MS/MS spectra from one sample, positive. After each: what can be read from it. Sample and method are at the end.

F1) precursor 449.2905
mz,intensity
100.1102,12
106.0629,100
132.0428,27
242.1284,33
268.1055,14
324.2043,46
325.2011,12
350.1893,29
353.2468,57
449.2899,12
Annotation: Tentative composition C27H37N4O2+. A better scan would help confirm this. Eluted at 350 s.

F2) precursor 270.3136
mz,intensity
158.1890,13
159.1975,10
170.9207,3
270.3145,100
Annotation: Tentative composition C18H40N+. A better scan would help confirm this. Eluted at 350 s.

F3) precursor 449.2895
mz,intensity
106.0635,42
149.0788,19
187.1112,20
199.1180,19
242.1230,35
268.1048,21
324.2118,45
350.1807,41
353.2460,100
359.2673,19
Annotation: Likely O=C(Nc1ccc(Cc2ccc(NC(=O)NC3CCCCC3)cc2)cc1)NC1CCCCC1 (C27H36N4O2, [M+H]+). Some main peaks are unassigned, so the spectrum may be mixed. Eluted at 352 s.

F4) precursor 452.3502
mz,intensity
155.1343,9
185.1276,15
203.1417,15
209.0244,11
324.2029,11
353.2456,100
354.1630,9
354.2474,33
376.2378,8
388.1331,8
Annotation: Tentative composition C30H46NO2+. A better scan would help confirm this. Eluted at 352 s.
Fragment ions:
- 203.1417 C14H19O+
- 353.2456 C24H33O2+

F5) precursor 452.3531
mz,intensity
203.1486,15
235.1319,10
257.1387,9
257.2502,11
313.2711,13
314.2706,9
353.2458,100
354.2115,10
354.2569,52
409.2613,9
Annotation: Tentative composition C30H46NO2+. A better scan would help confirm this. Eluted at 353 s.
Fragment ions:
- 353.2458 C24H33O2+
- 354.2569 C24H34O2+•

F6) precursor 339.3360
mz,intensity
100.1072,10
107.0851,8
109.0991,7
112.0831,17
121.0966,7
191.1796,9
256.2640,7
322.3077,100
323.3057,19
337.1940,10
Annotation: The ion is C21H43N2O+. Eluted at 354 s.

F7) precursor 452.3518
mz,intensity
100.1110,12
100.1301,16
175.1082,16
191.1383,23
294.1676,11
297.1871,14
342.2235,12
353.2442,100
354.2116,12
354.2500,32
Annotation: Tentative composition C30H46NO2+. A better scan would help confirm this. Some main peaks are unassigned, so the spectrum may be mixed. Eluted at 354 s.

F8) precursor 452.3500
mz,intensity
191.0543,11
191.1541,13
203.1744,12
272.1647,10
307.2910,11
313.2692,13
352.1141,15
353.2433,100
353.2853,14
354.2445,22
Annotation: Tentative composition C30H46NO2+. A better scan would help confirm this. Some main peaks are unassigned, so the spectrum may be mixed. Eluted at 355 s.

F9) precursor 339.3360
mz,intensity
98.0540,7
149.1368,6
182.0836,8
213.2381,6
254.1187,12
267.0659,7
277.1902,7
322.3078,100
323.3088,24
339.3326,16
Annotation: The ion is C21H43N2O+. A better scan would help confirm this. Eluted at 356 s.

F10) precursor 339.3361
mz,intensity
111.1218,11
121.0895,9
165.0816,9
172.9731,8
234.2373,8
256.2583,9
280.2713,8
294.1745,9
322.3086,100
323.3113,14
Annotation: Tentatively the lipid FA 18:1 amide of 1,3-diaminopropane (C21H42N2O, [M+H]+). Eluted at 357 s.
Fragment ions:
- 322.3086 C21H40NO+

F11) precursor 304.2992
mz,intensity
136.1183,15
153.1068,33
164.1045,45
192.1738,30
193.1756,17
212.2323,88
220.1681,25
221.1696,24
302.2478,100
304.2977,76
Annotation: Tentative composition C21H38N+. Some main peaks are unassigned, so the spectrum may be mixed. Eluted at 357 s.

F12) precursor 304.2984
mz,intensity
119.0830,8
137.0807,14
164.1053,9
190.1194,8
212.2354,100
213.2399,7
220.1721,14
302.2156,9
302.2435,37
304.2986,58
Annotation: Tentative composition C21H38N+. Eluted at 360 s.

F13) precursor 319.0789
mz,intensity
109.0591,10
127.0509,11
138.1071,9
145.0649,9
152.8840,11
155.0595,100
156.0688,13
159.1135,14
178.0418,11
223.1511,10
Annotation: Tentative composition C20H15O2S+. A better scan would help confirm this. Some main peaks are unassigned, so the spectrum may be mixed. Eluted at 365 s.

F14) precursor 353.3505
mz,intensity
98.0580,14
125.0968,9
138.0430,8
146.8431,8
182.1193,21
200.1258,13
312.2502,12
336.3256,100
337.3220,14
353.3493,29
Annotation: Probably FA 18:1 amide of putrescine, C22H44N2O, as [M+H]+. Eluted at 366 s.
Fragment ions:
- 125.0968 C8H13O+
- 336.3256 C22H42NO+
- 337.3220 C21H41N2O+
- 353.3493 C22H45N2O+ (precursor)

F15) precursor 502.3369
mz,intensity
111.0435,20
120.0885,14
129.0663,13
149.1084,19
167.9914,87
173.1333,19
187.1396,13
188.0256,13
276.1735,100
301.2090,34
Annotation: Fragments with one fitting formula: 173.1333 C13H17+. Eluted at 378 s.

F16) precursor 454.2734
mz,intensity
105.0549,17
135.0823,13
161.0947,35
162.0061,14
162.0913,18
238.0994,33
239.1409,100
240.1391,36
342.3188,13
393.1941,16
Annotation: Ranked ion formulas (unconfirmed): C23H40N3O4S+ 0.08. Fragments with one fitting formula: 105.0549 C4H9O3+. Eluted at 406 s.

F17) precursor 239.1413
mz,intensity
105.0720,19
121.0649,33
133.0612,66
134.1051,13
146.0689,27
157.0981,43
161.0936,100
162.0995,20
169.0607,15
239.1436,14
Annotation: Tentative composition C17H19O+. A better scan would help confirm this. Some main peaks are unassigned, so the spectrum may be mixed. Eluted at 406 s.

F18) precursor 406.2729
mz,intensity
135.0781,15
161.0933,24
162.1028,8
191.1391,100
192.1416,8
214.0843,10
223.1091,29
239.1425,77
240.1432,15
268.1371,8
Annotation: The ion is C27H36NO2+. A better scan would help confirm this. Some main peaks are unassigned, so the spectrum may be mixed. Eluted at 407 s.

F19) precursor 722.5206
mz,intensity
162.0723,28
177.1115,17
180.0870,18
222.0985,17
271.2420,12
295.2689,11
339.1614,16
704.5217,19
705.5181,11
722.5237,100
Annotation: Tentative composition C41H72NO9+. A better scan would help confirm this. Eluted at 408 s.

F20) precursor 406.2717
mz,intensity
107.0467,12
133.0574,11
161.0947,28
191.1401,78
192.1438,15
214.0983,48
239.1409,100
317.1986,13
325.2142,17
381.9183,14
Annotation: Tentative composition C27H36NO2+. A better scan would help confirm this. Eluted at 408 s.

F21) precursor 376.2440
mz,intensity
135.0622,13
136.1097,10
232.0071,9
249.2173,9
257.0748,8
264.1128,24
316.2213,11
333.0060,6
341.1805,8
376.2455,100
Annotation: Tentative composition C20H35NNaO4+. A better scan would help confirm this. Eluted at 415 s.

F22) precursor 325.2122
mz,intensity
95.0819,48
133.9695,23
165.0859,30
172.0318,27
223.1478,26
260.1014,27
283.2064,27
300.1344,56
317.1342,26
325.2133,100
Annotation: The ion is C20H30NaO2+. Another ion of the same compound would help confirm this. Some main peaks are unassigned, so the spectrum may be mixed. Eluted at 417 s.

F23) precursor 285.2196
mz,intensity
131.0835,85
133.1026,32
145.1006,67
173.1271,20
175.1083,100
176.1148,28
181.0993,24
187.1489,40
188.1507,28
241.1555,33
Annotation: Tentative composition C20H29O+. Some main peaks are unassigned, so the spectrum may be mixed. Eluted at 417 s.

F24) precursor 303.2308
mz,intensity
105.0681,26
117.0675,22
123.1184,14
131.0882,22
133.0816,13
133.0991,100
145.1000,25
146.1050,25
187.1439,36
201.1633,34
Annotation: The ion is C20H31O2+. Some main peaks are unassigned, so the spectrum may be mixed. Eluted at 417 s.

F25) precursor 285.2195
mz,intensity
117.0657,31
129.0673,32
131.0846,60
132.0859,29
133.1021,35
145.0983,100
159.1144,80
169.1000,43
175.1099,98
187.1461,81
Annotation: The ion is C20H29O+. A better scan would help confirm this. Some main peaks are unassigned, so the spectrum may be mixed. Eluted at 419 s.

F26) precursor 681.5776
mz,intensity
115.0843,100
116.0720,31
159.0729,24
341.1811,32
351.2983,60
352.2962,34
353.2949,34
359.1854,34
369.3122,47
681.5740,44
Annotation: C40H77N2O6+; most likely C40H76N2O6 as [M+H]+. No structure assigned. Eluted at 421 s.

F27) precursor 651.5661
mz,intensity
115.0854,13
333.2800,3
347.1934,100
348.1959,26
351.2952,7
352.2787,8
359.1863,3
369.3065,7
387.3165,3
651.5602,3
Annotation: The ion is C39H75N2O5+. A better scan would help confirm this. Eluted at 421 s.

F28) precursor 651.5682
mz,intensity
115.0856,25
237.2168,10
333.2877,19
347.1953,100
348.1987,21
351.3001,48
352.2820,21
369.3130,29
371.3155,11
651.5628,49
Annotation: Tentative composition C39H75N2O5+. A better scan would help confirm this. Eluted at 423 s.

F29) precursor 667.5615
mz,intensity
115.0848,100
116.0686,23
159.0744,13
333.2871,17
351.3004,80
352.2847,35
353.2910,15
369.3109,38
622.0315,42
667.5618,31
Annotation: C39H75N2O6+; most likely C39H74N2O6 as [M+H]+. No structure assigned. Class: Carboxylic acids and derivatives. Eluted at 424 s.
Fragment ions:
- 351.3004 C21H39N2O2+
- 352.2847 C21H38NO3+
- 369.3109 C21H41N2O3+
- 667.5618 C39H75N2O6+ (precursor)

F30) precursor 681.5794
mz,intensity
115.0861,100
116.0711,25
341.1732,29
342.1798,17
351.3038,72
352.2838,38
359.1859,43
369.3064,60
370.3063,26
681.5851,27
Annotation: Tentative composition C40H77N2O6+. Eluted at 427 s.
Candidates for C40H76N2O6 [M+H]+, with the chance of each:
- 0.37 CCCCCCCCCCCCCC(CC(=O)NC(CCCN)C(=O)O)OC(=O)C(O)CCCCCCCCC1CC1CCCCCC
- 0.12 CCCCCCCCCCCCCC(CC(=O)NC(CCCN)C(=O)O)OC(=O)CC(O)CCCCCCCC1CC1CCCCCC
- 0.51 none of these
Fragment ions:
- 115.0861 C5H11N2O+
- 116.0711 C5H10NO2+
- 351.3038 C26H39+
- 352.2838 C21H38NO3+
- 681.5851 C40H77N2O6+ (precursor)

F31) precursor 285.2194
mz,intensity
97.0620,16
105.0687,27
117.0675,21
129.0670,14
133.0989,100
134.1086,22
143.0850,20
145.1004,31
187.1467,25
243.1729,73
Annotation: The ion is C20H29O+. A better scan would help confirm this. Some main peaks are unassigned, so the spectrum may be mixed. Eluted at 429 s.

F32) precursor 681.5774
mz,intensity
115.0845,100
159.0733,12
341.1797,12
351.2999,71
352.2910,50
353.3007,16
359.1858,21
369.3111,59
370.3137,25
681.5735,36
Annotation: C40H77N2O6+; most likely C40H76N2O6 as [M+H]+. No structure assigned. Eluted at 429 s.

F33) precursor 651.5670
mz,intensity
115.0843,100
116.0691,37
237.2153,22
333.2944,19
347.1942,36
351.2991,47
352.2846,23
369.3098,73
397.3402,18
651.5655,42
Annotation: Tentative composition C39H75N2O5+. Eluted at 429 s.

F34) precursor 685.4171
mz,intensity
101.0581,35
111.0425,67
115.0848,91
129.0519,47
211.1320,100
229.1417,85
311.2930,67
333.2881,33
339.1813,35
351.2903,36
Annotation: Tentative composition C36H61O12+. A better scan would help confirm this. Eluted at 438 s.

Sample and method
Organism or sample type: Trachymyrmex septentrionalis fungus garden (with Leucoagaricus fungus)
MS platform: maXis
Study design: Fungus gardens of the ant Trachymyrmex septentrionalis were collected from colonies at several sites and extracted with dichloromethane-methanol. The study is a survey of fungus garden chemistry by LC-MS/MS, with solvent blanks and standard mixes as controls.
Health: healthy
Method: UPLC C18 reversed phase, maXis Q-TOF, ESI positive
Setting: North Carolina (colony collection site)
Extract: dichloromethane-methanol 2:1
Latitude and longitude as deposited: 34.39 N, 79.00 W
Material: fungus garden
Data set: Fungus-growing T. septentrionalis Gardens Extracts LC-MS/MS
Accession: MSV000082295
